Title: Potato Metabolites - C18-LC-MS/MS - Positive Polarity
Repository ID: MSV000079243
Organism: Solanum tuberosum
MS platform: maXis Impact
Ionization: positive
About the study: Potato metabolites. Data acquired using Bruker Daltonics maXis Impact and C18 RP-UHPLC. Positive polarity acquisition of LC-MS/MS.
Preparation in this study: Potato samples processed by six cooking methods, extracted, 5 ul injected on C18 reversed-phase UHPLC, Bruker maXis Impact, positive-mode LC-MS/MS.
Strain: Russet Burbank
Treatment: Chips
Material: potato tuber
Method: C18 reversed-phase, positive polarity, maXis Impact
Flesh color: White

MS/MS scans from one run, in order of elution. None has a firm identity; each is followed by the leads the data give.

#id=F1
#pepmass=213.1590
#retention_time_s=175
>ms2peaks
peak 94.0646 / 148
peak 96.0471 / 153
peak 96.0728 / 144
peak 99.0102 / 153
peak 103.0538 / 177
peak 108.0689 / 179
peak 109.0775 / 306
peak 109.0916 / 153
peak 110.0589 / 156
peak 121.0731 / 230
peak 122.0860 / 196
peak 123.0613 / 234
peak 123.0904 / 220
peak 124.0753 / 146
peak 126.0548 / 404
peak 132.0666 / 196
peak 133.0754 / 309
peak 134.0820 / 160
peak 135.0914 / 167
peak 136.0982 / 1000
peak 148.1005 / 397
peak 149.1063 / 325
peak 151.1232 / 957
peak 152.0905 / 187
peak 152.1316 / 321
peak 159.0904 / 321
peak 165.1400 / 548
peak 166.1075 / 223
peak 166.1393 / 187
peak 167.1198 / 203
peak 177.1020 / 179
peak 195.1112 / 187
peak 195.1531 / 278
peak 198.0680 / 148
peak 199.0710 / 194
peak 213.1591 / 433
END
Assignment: The ion is C11H21N2O2+. This scan alone may not settle the call.

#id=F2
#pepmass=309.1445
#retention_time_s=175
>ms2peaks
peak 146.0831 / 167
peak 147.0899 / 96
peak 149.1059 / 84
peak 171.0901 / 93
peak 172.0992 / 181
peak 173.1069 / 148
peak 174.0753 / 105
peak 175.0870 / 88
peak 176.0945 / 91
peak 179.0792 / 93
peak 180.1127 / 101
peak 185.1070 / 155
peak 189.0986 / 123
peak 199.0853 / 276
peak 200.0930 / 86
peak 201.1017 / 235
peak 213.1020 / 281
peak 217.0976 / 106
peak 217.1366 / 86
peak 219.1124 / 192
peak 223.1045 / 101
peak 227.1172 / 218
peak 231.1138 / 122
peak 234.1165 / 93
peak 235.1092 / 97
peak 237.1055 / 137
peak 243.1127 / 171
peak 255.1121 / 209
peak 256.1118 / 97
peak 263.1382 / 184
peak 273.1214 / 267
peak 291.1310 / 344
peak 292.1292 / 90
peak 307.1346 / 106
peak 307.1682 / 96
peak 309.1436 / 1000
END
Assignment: C15H21N2O5+; most likely C15H20N2O5 as [M+H]+. No structure assigned.
Fragment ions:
309.1436: C15H21N2O5+ precursor
273.1214: C15H17N2O3+ loss of 2 H2O
263.1382: C14H19N2O3+ loss of CH2O2
255.1121: C15H15N2O2+ loss of 3 H2O
243.1127: C14H15N2O2+ loss of CH6O3
235.1092: C12H15N2O3+ loss of C3H6O2
231.1138: C13H15N2O2+ loss of C2H6O3
227.1172: C14H15N2O+ loss of CH6O4
219.1124: C12H15N2O2+ loss of C3H6O3
217.0976: C12H13N2O2+ loss of C3H8O3
213.1020: C13H13N2O+ loss of C2H8O4
201.1017: C12H13N2O+
200.0930: C9H14NO4+
199.0853: C12H11N2O+
185.1070: C12H13N2+
176.0945: C10H12N2O+•
175.0870: C10H11N2O+
174.0753: C7H12NO4+
173.1069: C11H13N2+
172.0992: C11H12N2+•
146.0831: C9H10N2+•

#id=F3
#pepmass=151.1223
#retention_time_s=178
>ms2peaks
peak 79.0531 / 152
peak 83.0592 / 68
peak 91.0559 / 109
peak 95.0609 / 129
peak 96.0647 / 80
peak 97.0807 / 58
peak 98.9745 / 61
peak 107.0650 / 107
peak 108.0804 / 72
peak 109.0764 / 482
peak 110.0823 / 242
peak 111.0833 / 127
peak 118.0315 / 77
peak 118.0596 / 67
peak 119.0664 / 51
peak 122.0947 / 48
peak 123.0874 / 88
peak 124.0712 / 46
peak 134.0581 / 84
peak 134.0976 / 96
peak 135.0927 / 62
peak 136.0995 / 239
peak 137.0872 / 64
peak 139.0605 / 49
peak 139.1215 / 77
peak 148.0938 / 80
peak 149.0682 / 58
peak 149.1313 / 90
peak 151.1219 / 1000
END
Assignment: C9H15N2+; most likely C9H14N2 as [M+H]+. No structure assigned.

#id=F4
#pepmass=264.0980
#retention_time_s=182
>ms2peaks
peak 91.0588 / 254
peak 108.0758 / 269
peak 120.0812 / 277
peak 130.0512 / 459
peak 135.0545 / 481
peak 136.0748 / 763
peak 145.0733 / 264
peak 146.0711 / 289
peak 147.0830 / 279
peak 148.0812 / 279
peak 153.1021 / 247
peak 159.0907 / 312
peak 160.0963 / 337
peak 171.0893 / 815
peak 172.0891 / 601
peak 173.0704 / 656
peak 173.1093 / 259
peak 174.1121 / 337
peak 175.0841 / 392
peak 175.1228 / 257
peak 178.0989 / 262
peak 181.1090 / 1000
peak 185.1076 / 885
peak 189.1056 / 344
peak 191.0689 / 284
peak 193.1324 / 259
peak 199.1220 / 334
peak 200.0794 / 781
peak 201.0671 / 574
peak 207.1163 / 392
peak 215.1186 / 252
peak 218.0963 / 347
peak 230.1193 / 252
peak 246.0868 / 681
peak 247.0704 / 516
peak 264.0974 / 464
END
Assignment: C12H14N3O4+; most likely C12H13N3O4 as [M+H]+. No structure assigned.

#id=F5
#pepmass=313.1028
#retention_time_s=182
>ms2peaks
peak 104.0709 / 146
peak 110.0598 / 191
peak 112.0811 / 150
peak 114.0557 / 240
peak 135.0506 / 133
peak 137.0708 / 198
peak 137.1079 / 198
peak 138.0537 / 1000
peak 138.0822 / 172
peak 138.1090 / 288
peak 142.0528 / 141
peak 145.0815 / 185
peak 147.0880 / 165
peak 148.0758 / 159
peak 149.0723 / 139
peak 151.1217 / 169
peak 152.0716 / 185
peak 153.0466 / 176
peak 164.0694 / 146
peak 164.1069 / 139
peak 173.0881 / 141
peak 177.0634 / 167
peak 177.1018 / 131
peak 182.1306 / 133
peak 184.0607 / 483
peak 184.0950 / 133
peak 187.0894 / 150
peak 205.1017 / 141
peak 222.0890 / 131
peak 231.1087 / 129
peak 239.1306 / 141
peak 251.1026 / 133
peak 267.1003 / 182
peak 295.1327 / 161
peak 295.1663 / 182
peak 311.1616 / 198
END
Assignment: Tentative composition C13H17N2O7+.
Fragment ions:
251.1026: C12H15N2O4+ loss of CH2O3
222.0890: C12H14O4+•
184.0607: C8H10NO4+
177.1018: C10H13N2O+
164.1069: C10H14NO+
164.0694: C9H10NO2+
152.0716: C8H10NO2+
151.1217: C9H15N2+
148.0758: C9H10NO+
142.0528: C9H6N2+•
138.0537: C7H8NO2+
137.1079: C8H13N2+
137.0708: C7H9N2O+
114.0557: C5H8NO2+
110.0598: C6H8NO+
104.0709: C4H10NO2+
Structure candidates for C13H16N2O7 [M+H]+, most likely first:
O=C(Nc1ccccc1)ON=C1OC(CO)C(O)C(O)C1O (0.13)
something else (0.87)

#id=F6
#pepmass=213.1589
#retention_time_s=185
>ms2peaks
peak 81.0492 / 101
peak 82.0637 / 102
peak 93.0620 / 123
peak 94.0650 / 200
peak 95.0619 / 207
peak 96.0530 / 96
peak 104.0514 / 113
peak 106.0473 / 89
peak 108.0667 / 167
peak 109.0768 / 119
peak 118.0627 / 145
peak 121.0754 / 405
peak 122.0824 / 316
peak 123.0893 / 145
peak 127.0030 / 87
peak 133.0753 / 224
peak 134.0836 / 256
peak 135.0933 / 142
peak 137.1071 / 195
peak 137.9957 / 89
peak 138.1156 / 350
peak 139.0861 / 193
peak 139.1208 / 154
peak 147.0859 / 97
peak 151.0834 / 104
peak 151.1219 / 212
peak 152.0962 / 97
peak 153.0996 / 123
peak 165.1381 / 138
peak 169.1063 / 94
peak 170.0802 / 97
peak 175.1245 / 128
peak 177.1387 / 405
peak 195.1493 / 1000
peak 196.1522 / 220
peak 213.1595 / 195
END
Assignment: Tentative composition C11H21N2O2+.
Fragment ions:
195.1493: C11H19N2O+ loss of H2O
177.1387: C11H17N2+ loss of 2 H2O
165.1381: C10H17N2+ loss of CH4O2
151.1219: C9H15N2+ loss of C2H6O2
139.0861: C7H11N2O+ loss of C4H10O
137.1071: C8H13N2+ loss of C3H8O2
134.0836: C8H10N2+•
133.0753: C8H9N2+ loss of C3H12O2
109.0768: C6H9N2+
94.0650: C6H8N+

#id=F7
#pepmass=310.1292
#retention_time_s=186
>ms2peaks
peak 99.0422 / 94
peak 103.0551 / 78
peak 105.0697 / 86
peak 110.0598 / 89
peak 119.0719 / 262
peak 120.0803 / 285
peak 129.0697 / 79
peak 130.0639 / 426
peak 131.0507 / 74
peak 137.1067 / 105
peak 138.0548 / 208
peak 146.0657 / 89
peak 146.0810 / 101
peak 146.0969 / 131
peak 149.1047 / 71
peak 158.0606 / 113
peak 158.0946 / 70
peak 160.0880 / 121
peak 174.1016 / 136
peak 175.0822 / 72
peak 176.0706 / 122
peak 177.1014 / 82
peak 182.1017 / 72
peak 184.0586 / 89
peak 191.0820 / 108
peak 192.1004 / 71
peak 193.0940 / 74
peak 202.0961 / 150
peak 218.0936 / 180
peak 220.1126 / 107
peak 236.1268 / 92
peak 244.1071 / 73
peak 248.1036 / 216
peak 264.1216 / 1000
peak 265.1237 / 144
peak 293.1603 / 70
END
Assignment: Low-mass fragments fit 146.0969 C10H12N+, 146.0810 C6H12NO3+, 129.0697 C10H9+, 120.0803 C8H10N+, 105.0697 C8H9+, 103.0551 C8H7+. Possible markers: 120.0803 (phenylalanine immonium).

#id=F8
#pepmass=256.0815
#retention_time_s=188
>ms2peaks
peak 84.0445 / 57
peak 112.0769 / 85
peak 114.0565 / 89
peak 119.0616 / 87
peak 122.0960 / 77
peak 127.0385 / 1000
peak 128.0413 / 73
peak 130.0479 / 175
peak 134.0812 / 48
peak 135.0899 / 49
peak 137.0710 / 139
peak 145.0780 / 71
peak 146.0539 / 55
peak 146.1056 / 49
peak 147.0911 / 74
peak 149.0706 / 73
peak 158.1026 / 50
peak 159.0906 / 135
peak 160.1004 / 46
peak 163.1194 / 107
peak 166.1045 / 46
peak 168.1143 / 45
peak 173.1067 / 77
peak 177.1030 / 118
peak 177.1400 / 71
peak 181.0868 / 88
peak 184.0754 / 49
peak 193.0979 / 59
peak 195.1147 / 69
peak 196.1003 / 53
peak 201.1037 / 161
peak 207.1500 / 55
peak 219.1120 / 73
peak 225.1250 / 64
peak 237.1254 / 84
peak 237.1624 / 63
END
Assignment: Tentative composition C11H14NO6+.
Fragment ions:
181.0868: C10H13O3+ loss of CHNO3
127.0385: C6H7O3+
122.0960: C8H12N+
112.0769: C6H10NO+
84.0445: C4H6NO+

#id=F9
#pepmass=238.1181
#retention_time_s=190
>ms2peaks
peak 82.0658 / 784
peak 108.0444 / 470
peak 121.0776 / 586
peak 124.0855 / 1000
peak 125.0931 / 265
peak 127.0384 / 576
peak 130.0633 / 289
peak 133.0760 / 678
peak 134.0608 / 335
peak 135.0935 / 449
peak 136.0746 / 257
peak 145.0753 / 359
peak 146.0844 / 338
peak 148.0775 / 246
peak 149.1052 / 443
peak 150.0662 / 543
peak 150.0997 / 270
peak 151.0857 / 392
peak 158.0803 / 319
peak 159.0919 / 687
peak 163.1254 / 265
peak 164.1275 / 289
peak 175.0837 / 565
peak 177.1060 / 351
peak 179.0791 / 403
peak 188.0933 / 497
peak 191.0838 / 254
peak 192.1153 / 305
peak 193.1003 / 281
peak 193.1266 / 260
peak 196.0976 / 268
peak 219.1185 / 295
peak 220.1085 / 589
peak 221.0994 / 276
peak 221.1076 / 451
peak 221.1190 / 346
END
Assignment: Losses from the precursor: H2O to 220.1085. Low-mass fragments fit 164.1275 C7H18NO3+, 82.0658 C5H8N+.

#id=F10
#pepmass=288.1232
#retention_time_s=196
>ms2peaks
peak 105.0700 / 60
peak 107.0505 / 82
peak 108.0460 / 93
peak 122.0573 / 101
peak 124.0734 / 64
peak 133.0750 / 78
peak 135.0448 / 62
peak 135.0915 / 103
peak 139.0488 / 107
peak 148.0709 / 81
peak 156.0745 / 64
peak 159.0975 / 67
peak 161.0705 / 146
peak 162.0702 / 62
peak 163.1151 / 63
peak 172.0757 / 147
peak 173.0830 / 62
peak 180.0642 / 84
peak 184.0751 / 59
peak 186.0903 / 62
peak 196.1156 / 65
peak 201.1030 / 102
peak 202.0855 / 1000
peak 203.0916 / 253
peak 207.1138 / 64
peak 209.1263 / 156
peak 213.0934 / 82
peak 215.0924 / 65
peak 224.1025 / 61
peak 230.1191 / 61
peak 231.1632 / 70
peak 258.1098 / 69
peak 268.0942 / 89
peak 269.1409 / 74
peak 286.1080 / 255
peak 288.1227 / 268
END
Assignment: C16H18NO4+; most likely C16H17NO4 as [M+H]+. No structure assigned.
Fragment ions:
288.1227: C16H18NO4+ precursor
230.1191: C14H16NO2+ loss of C2H2O2
202.0855: C12H12NO2+ loss of C4H6O2
186.0903: C12H12NO+
184.0751: C12H10NO+
180.0642: C9H10NO3+
172.0757: C11H10NO+
135.0448: C8H7O2+
105.0700: C8H9+

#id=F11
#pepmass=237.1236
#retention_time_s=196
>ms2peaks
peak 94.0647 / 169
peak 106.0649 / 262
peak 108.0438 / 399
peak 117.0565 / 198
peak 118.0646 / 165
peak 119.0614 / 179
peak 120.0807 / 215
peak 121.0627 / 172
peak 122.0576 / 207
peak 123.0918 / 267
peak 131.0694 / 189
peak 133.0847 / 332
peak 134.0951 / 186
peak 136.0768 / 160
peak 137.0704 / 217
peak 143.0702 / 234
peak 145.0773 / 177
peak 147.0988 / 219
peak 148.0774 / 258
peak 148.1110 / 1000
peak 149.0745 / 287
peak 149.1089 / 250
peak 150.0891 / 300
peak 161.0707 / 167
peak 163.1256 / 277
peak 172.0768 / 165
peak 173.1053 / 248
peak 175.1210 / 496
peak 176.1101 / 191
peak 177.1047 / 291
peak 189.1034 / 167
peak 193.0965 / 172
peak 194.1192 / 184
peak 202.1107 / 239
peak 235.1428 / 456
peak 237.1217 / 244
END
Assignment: C12H17N2O3+; most likely C12H16N2O3 as [M+H]+. No structure assigned.
Fragment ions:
237.1217: C12H17N2O3+ precursor
202.1107: C12H14N2O+•
193.0965: C10H13N2O2+ loss of C2H4O
189.1034: C11H13N2O+ loss of CH4O2
172.0768: C11H10NO+ loss of CH7NO2
161.0707: C9H9N2O+ loss of C3H8O2
148.1110: C10H14N+ loss of C2H3NO3
143.0702: C7H11O3+ loss of C5H6N2
137.0704: C7H9N2O+
136.0768: C8H10NO+
134.0951: C9H12N+
131.0694: C6H11O3+
123.0918: C7H11N2+
120.0807: C8H10N+
119.0614: C7H7N2+
118.0646: C8H8N+
117.0565: C8H7N+•
108.0438: C6H6NO+
106.0649: C7H8N+
94.0647: C6H8N+

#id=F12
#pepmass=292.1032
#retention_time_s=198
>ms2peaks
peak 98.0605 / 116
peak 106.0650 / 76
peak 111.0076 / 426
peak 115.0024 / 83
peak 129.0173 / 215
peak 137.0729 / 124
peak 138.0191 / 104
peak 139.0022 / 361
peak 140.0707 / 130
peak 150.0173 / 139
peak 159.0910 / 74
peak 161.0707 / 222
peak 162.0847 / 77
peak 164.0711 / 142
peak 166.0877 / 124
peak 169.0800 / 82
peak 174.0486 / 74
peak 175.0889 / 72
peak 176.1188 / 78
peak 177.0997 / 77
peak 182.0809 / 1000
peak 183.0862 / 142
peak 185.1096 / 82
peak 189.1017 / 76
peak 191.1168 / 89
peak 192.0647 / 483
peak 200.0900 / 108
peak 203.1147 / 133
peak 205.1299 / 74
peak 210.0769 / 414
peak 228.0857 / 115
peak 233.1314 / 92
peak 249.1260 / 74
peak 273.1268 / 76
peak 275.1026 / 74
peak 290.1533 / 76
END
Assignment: C11H18NO8+; most likely C11H17NO8 as [M+H]+. No structure assigned. Likely class: Carboxylic acids and derivatives. This scan alone may not settle the call.
Fragment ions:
228.0857: C10H14NO5+ loss of CH2O2 + H2O
210.0769: C10H12NO4+ loss of CH6O4
200.0900: C9H14NO4+ loss of C2H4O4
192.0647: C10H10NO3+
182.0809: C9H12NO3+
164.0711: C9H10NO2+
150.0173: C7H4NO3+
140.0707: C7H10NO2+
138.0191: C6H4NO3+
129.0173: C5H5O4+
115.0024: C4H3O4+
111.0076: C5H3O3+
106.0650: C7H8N+
98.0605: C5H8NO+
Structure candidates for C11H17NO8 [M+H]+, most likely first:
CC(C)C(NC(=O)CC(O)(CC(=O)O)C(=O)O)C(=O)O (in silico) (0.09)
CC(C)C(NC(=O)C(O)(CC(=O)O)CC(=O)O)C(=O)O (in silico) (0.07)
something else (0.84)

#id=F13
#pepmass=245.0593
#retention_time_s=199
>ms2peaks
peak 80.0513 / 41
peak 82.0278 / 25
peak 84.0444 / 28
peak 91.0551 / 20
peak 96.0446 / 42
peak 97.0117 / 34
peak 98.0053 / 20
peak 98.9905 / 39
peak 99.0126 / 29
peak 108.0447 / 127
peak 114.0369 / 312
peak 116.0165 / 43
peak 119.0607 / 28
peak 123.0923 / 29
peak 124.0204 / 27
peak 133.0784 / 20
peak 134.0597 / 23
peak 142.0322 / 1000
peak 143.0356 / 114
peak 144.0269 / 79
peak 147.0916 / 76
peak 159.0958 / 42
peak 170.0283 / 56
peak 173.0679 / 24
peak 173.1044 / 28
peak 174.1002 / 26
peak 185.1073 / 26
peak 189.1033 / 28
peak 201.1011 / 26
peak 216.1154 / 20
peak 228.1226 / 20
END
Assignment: C9H13N2O4S+; most likely C9H12N2O4S as [M+H]+. No structure assigned. Likely class: Carboxylic acids and derivatives.
Fragment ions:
142.0322: C6H8NOS+
116.0165: C4H6NOS+
114.0369: C5H8NS+
108.0447: C6H6NO+
96.0446: C5H6NO+

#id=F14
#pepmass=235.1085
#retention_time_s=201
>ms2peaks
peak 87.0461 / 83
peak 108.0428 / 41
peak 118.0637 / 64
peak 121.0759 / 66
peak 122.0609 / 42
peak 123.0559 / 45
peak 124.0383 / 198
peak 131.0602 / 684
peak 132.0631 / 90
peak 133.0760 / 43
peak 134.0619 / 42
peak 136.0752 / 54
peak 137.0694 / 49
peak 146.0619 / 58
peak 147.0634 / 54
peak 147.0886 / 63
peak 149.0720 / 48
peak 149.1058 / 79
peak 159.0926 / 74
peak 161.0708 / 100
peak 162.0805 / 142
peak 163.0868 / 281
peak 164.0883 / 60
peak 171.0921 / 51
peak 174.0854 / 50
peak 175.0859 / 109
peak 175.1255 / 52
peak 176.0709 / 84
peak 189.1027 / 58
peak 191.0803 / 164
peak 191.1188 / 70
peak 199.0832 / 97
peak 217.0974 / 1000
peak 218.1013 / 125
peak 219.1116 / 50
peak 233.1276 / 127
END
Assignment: C12H15N2O3+; most likely C12H14N2O3 as [M+H]+. No structure assigned.
Fragment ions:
217.0974: C12H13N2O2+ loss of H2O
191.1188: C11H15N2O+ loss of CO2
191.0803: C10H11N2O2+ loss of C2H4O
189.1027: C11H13N2O+ loss of CH2O2
176.0709: C10H10NO2+ loss of C2H5NO
175.0859: C10H11N2O+ loss of C2H4O2
171.0921: C11H11N2+ loss of CH2O2 + H2O
163.0868: C9H11N2O+ loss of C3H4O2
161.0708: C9H9N2O+ loss of C3H6O2
159.0926: C10H11N2+ loss of C2H4O3
149.0720: C8H9N2O+ loss of C4H6O2
136.0752: C8H10NO+ loss of C4H5NO2
133.0760: C8H9N2+
131.0602: C8H7N2+
124.0383: C6H6NO2+
123.0559: C6H7N2O+
122.0609: C7H8NO+
121.0759: C7H9N2+

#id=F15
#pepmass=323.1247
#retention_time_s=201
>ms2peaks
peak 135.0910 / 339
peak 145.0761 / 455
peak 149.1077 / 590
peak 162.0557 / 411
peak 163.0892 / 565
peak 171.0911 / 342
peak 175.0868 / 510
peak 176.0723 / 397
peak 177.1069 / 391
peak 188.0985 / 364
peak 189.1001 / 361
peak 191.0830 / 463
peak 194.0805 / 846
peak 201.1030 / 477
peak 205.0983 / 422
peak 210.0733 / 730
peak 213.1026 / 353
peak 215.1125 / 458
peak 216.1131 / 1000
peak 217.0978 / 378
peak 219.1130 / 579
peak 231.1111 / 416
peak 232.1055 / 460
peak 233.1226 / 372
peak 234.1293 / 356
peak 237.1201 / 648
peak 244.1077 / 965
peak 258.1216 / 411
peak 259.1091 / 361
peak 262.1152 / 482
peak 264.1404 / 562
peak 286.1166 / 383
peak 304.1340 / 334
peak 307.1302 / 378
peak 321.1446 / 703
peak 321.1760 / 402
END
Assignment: Tentative composition C15H19N2O6+. This ion alone may not settle the call.
Fragment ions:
259.1091: C14H15N2O3+ loss of CH2O2 + H2O
231.1111: C13H15N2O2+ loss of C2H4O4
219.1130: C12H15N2O2+
217.0978: C12H13N2O2+
216.1131: C14H16O2+•
213.1026: C13H13N2O+
205.0983: C11H13N2O2+
201.1030: C12H13N2O+
194.0805: C10H12NO3+
175.0868: C10H11N2O+
171.0911: C11H11N2+
162.0557: C9H8NO2+
149.1077: C9H13N2+
145.0761: C9H9N2+

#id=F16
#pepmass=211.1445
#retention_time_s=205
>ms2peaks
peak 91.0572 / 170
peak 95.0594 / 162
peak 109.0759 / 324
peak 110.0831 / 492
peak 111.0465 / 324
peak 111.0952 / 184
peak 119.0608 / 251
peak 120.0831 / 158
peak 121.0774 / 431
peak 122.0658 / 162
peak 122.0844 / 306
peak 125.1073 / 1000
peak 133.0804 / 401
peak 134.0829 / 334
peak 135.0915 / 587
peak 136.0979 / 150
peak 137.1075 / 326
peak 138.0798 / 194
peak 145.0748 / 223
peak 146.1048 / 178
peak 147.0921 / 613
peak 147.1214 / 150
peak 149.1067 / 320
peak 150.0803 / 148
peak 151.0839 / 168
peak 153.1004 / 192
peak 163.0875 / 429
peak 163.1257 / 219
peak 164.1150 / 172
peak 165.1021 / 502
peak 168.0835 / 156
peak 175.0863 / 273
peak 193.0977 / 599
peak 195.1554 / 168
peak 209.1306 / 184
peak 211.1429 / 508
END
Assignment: C11H19N2O2+; most likely C11H18N2O2 as [M+H]+. No structure assigned. This scan alone may not settle the call.
Fragment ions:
211.1429: C11H19N2O2+ precursor
165.1021: C9H13N2O+ loss of C2H6O
163.0875: C9H11N2O+ loss of C2H8O
149.1067: C9H13N2+ loss of C2H6O2
145.0748: C9H9N2+ loss of C2H10O2
138.0798: C7H10N2O+•
137.1075: C8H13N2+ loss of C3H6O2
134.0829: C8H10N2+•
125.1073: C7H13N2+ loss of C4H6O2
122.0844: C7H10N2+•
109.0759: C6H9N2+
95.0594: C5H7N2+
